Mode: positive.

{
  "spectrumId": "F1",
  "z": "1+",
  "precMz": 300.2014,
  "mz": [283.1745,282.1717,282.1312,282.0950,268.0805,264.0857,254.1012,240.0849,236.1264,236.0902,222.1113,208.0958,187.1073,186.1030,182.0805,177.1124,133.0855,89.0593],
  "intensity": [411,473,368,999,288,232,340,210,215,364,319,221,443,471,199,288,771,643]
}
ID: Tentative composition C12H30NO7+. Another ion of the same compound would help confirm this. It comes off at 158 s.

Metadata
Source given for the study: environmental samples
Mass spectrometer: LTQ Orbitrap Elite
Material: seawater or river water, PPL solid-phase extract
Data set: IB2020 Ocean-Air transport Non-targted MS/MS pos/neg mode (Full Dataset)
